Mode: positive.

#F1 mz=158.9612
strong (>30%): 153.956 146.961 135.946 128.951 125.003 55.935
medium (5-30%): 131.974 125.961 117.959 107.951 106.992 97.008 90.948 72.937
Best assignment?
Likely inorganic or metal-containing ion. Elutes at 246 s.

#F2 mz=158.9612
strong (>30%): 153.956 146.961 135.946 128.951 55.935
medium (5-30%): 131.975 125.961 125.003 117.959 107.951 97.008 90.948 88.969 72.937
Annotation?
Likely inorganic or metal-containing ion. Elutes at 214 s.

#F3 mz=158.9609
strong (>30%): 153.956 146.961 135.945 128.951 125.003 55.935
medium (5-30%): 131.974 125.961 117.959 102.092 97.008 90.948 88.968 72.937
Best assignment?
Likely inorganic or metal-containing ion. Elutes at 281 s.

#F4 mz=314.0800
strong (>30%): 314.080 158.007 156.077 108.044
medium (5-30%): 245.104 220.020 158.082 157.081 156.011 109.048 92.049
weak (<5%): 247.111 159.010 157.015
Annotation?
No formula scored well. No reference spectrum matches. Elutes at 214 s.

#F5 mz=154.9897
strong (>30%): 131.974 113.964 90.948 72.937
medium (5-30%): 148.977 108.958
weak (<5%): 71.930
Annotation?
Likely inorganic or metal-containing ion. Elutes at 293 s.

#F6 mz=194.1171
strong (>30%): 194.118 [precursor] 135.044 [C8H7O2+ (C3H9N lost)]
medium (5-30%): 58.066 [C3H8N+]
weak (<5%): 188.925 148.978
What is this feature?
[M]+ of C11H16NO2; best candidate, uncertain: (4-carboxyphenyl)methyl-trimethylazanium, C[N+](C)(C)Cc1ccc(C(=O)O)cc1. Elutes at 302 s.
Possible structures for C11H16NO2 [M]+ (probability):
- (4-carboxyphenyl)methyl-trimethylazanium, C[N+](C)(C)Cc1ccc(C(=O)O)cc1, p=57%
- (3-carboxyphenyl)methyl-trimethylazanium, C[N+](C)(C)Cc1cccc(C(=O)O)c1, p=6%
- not listed, p=37%

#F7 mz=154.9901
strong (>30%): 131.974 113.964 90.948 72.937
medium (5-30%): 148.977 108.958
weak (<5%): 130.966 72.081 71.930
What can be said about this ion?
Likely inorganic or metal-containing ion. Elutes at 214 s.

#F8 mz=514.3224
strong (>30%): 215.128 [C11H19O4+]
medium (5-30%): 259.154 [C13H23O5+] 216.131 89.060 [C4H9O2+]
weak (<5%): 347.208 311.053 303.182 133.086 125.096 [C8H13O+]
What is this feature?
Likely formula C23H44O11 ([M+NH4]+, ion C23H48NO11+). Elutes at 237 s.
Possible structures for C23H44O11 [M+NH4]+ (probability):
- O=C(O)CCCCCCCC(=O)OCCOCCOCCOCCOCCOCCOCCO (in silico), p=15%
- O=C(CCCCCCCC(=O)OCCOCCOCCOCCO)OCCOCCOCCO (in silico), p=7%
- not listed, p=78%

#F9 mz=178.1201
strong (>30%): 178.123 [precursor] 119.049 [C8H7O+ (C3H9N lost)]
medium (5-30%): 172.953 160.040 155.975 126.154 91.054 [C7H7+ (C4H9NO lost)] 89.059 88.022 58.066 [C3H8N+]
Best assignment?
Likely formula C11H15NO ([M+H]+, ion C11H16NO+). Elutes at 195 s.

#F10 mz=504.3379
strong (>30%): 133.086 [C6H13O3+] 89.060 [C4H9O2+]
medium (5-30%): 459.280 [C20H43O11+ (C2H7N lost)] 177.113 [C8H17O4+] 87.044 [C4H7O2+]
weak (<5%): 504.341 [precursor]
Best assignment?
[M+NH4]+ of C22H46O11; best candidate, uncertain: CCOCCOCCOCCOCCOCCOCCOCCOCCOCCOCCO. Likely class: Organooxygen compounds. Elutes at 163 s.
Possible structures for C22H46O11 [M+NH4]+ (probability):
- CCOCCOCCOCCOCCOCCOCCOCCOCCOCCOCCO, p=64%
- OCCOCCOCCOCCOCCCCOCCOCCOCCOCCOCCO, p=3%
- not listed, p=33%

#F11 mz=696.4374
strong (>30%): 133.086 [C6H13O3+] 89.060 [C4H9O2+]
medium (5-30%): 177.112 [C8H17O4+] 87.044 [C4H7O2+]
weak (<5%): 131.071
Which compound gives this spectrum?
[M+NH4]+ of C30H62O16, probably HO-PEG15-OH, OCCOCCOCCOCCOCCOCCOCCOCCOCCOCCOCCOCCOCCOCCOCCO. Likely class: Organooxygen compounds. Elutes at 189 s.
Possible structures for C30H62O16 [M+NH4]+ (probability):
- HO-PEG15-OH, OCCOCCOCCOCCOCCOCCOCCOCCOCCOCCOCCOCCOCCOCCOCCO, p=89%
- not listed, p=11%

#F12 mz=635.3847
strong (>30%): 133.086 [C6H13O3+] 89.060 [C4H9O2+]
medium (5-30%): 177.112 [C8H17O4+] 107.070 [C4H11O3+] 87.044 [C4H7O2+]
Which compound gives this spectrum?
[M+H]+ of C28H58O15, probably HO-PEG14-OH, OCCOCCOCCOCCOCCOCCOCCOCCOCCOCCOCCOCCOCCOCCO. Likely class: Organooxygen compounds. Elutes at 186 s.
Possible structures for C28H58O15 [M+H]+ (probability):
- HO-PEG14-OH, OCCOCCOCCOCCOCCOCCOCCOCCOCCOCCOCCOCCOCCOCCO, p=83%
- not listed, p=17%

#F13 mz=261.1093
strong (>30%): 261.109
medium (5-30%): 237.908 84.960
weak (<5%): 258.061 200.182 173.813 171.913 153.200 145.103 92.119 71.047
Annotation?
Best ion formula, uncertain: C13H18NaO4+. This scan alone may not settle the call. Elutes at 257 s.

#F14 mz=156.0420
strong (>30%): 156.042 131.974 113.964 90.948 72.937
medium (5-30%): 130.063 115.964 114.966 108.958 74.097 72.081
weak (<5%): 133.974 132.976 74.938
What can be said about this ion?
No formula scored well. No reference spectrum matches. Elutes at 223 s.

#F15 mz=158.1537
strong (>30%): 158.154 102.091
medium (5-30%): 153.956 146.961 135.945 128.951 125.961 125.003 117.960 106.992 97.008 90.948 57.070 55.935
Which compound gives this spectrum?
Likely formula C9H19NO ([M+H]+, ion C9H20NO+). Elutes at 272 s.

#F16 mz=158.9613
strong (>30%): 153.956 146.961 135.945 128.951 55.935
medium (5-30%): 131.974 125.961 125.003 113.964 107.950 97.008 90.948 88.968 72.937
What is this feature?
Likely inorganic or metal-containing ion. Elutes at 184 s.

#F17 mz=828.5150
strong (>30%): 133.086 [C6H13O3+] 89.060 [C4H9O2+]
medium (5-30%): 652.745 177.112 [C8H17O4+] 87.044 [C4H7O2+]
weak (<5%): 390.957 386.825 325.967 266.711 262.063 142.862 61.016 58.039
Best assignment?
[M+NH4]+ of C36H74O19; best candidate, uncertain: OCCOCCOCCOCCOCCOCCOCCOCCOCCOCCOCCOCCOCCOCCOCCOCCOCCOCCO. Likely class: Organooxygen compounds. Elutes at 201 s.
Possible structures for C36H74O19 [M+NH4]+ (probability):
- OCCOCCOCCOCCOCCOCCOCCOCCOCCOCCOCCOCCOCCOCCOCCOCCOCCOCCO, p=68%
- not listed, p=32%

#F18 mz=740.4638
strong (>30%): 133.086 [C6H13O3+] 89.060 [C4H9O2+]
medium (5-30%): 524.592 273.859 241.222 177.112 [C8H17O4+] 87.044 [C4H7O2+]
weak (<5%): 79.087
Identity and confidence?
[M+NH4]+ of C32H66O17, probably HO-PEG16-OH, OCCOCCOCCOCCOCCOCCOCCOCCOCCOCCOCCOCCOCCOCCOCCOCCO. Likely class: Organooxygen compounds. Elutes at 193 s.
Possible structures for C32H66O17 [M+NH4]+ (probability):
- HO-PEG16-OH, OCCOCCOCCOCCOCCOCCOCCOCCOCCOCCOCCOCCOCCOCCOCCOCCO, p=83%
- not listed, p=17%

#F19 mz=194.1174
strong (>30%): 194.118 [precursor] 135.044 [C8H7O2+ (C3H9N lost)]
medium (5-30%): 58.066 [C3H8N+]
What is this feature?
[M]+ of C11H16NO2; best candidate, uncertain: (4-carboxyphenyl)methyl-trimethylazanium, C[N+](C)(C)Cc1ccc(C(=O)O)cc1. Elutes at 242 s.
Possible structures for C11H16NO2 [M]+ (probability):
- (4-carboxyphenyl)methyl-trimethylazanium, C[N+](C)(C)Cc1ccc(C(=O)O)cc1, p=58%
- (3-carboxyphenyl)methyl-trimethylazanium, C[N+](C)(C)Cc1cccc(C(=O)O)c1, p=6%
- not listed, p=36%

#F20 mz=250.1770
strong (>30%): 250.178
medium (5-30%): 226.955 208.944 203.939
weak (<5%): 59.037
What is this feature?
Likely inorganic or metal-containing ion. Elutes at 279 s.

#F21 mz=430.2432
strong (>30%): 216.123 [C10H18NO4+] 159.066 [C7H11O4+]
medium (5-30%): 430.246 [precursor] 123.117 [C9H15+] 115.039 [C5H7O3+] 84.081 [C5H10N+ tetrahydropyridinium (piperidine type)] 81.070 [C6H9+]
weak (<5%): 285.327 117.070
What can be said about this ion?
[M+H]+ of C21H35NO8, probably COC(=O)CCC(=O)OCCN1C(C)(C)CC(OC(=O)CCC(=O)OC)CC1(C)C. Likely class: Carboxylic acids and derivatives. Elutes at 181 s.
Possible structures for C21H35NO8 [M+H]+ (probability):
- COC(=O)CCC(=O)OCCN1C(C)(C)CC(OC(=O)CCC(=O)OC)CC1(C)C, p=76%
- not listed, p=24%

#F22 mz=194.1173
strong (>30%): 194.118 [precursor] 135.044 [C8H7O2+ (C3H9N lost)]
medium (5-30%): 58.066 [C3H8N+]
weak (<5%): 188.925 107.049 [C7H7O+ (C4H9NO lost)]
Identity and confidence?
[M]+ of C11H16NO2; best candidate, uncertain: (4-carboxyphenyl)methyl-trimethylazanium, C[N+](C)(C)Cc1ccc(C(=O)O)cc1. Elutes at 212 s.
Possible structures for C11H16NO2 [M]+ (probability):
- (4-carboxyphenyl)methyl-trimethylazanium, C[N+](C)(C)Cc1ccc(C(=O)O)cc1, p=58%
- (3-carboxyphenyl)methyl-trimethylazanium, C[N+](C)(C)Cc1cccc(C(=O)O)c1, p=6%
- not listed, p=36%

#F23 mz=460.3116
strong (>30%): 133.086 [C6H13O3+] 89.060 [C4H9O2+]
medium (5-30%): 415.256 [C18H39O10+ (C2H7N lost)] 177.113 [C8H17O4+]
weak (<5%): 460.309 [precursor] 87.045
Best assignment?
[M+NH4]+ of C20H42O10; best candidate, uncertain: PEG-10EO, CCOCCOCCOCCOCCOCCOCCOCCOCCOCCO. Likely class: Organooxygen compounds. Elutes at 155 s.
Possible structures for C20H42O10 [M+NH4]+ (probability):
- PEG-10EO, CCOCCOCCOCCOCCOCCOCCOCCOCCOCCO, p=54%
- not listed, p=46%

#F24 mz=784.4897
strong (>30%): 133.086 [C6H13O3+] 89.060 [C4H9O2+]
medium (5-30%): 775.524 721.014 501.430 177.113 [C8H17O4+] 87.044 [C4H7O2+] 74.101
weak (<5%): 167.107 [C10H15O2+]
What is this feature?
[M+NH4]+ of C34H70O18, probably HO-PEG17-OH, OCCOCCOCCOCCOCCOCCOCCOCCOCCOCCOCCOCCOCCOCCOCCOCCOCCO. Likely class: Organooxygen compounds. Elutes at 197 s.
Possible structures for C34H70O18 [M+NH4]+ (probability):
- HO-PEG17-OH, OCCOCCOCCOCCOCCOCCOCCOCCOCCOCCOCCOCCOCCOCCOCCOCCOCCO, p=86%
- not listed, p=14%

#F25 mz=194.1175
strong (>30%): 194.118 [precursor] 135.044 [C8H7O2+ (C3H9N lost)]
medium (5-30%): 58.066 [C3H8N+]
weak (<5%): 188.925 107.049 [C7H7O+ (C4H9NO lost)]
Identity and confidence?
[M]+ of C11H16NO2; best candidate, uncertain: (4-carboxyphenyl)methyl-trimethylazanium, C[N+](C)(C)Cc1ccc(C(=O)O)cc1. Elutes at 182 s.
Possible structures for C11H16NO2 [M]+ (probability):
- (4-carboxyphenyl)methyl-trimethylazanium, C[N+](C)(C)Cc1ccc(C(=O)O)cc1, p=58%
- (3-carboxyphenyl)methyl-trimethylazanium, C[N+](C)(C)Cc1cccc(C(=O)O)c1, p=6%
- not listed, p=36%

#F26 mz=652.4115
strong (>30%): 133.086 [C6H13O3+] 89.060 [C4H9O2+]
medium (5-30%): 177.112 [C8H17O4+] 87.044 [C4H7O2+]
weak (<5%): 131.070 107.070
What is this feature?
[M+NH4]+ of C28H58O15, probably HO-PEG14-OH, OCCOCCOCCOCCOCCOCCOCCOCCOCCOCCOCCOCCOCCOCCO. Likely class: Organooxygen compounds. Elutes at 185 s.
Possible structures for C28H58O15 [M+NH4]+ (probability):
- HO-PEG14-OH, OCCOCCOCCOCCOCCOCCOCCOCCOCCOCCOCCOCCOCCOCCO, p=86%
- not listed, p=14%

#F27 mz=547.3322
strong (>30%): 133.086 [C6H13O3+] 89.060 [C4H9O2+]
medium (5-30%): 177.112 [C8H17O4+] 87.044 [C4H7O2+]
weak (<5%): 131.070
Which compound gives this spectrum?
[M+H]+ of C24H50O13; best candidate, uncertain: dodecaethylene glycol, OCCOCCOCCOCCOCCOCCOCCOCCOCCOCCOCCOCCO. Likely class: Organooxygen compounds. Elutes at 176 s.
Possible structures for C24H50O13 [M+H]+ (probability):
- dodecaethylene glycol, OCCOCCOCCOCCOCCOCCOCCOCCOCCOCCOCCOCCO, p=62%
- not listed, p=38%

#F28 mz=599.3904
strong (>30%): 216.123 [C10H18NO4+] 102.092 [C5H12NO+]
medium (5-30%): 599.389 [precursor] 475.009 413.202 335.755 306.279 [C20H36NO+] 291.337 262.960 250.113 84.081 [C5H10N+] 70.006 57.926
Best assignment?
Best ion formula, uncertain: C27H51N8O7+. This scan alone may not settle the call. Elutes at 156 s.

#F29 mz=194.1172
strong (>30%): 194.118 [precursor] 135.044 [C8H7O2+ (C3H9N lost)]
medium (5-30%): 58.066 [C3H8N+]
weak (<5%): 107.049 [C7H7O+ (C4H9NO lost)]
Identity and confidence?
[M]+ of C11H16NO2; best candidate, uncertain: (4-carboxyphenyl)methyl-trimethylazanium, C[N+](C)(C)Cc1ccc(C(=O)O)cc1. Elutes at 272 s.
Possible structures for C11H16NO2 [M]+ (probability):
- (4-carboxyphenyl)methyl-trimethylazanium, C[N+](C)(C)Cc1ccc(C(=O)O)cc1, p=58%
- (3-carboxyphenyl)methyl-trimethylazanium, C[N+](C)(C)Cc1cccc(C(=O)O)c1, p=6%
- not listed, p=36%

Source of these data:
MS platform: Q Exactive
Study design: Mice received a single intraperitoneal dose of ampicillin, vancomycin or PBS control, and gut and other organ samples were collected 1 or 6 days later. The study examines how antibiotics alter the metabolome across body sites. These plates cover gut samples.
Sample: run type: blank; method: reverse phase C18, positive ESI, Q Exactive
Study: ABX 3D Mouse Plates 1-16
Keywords: 3DMouse
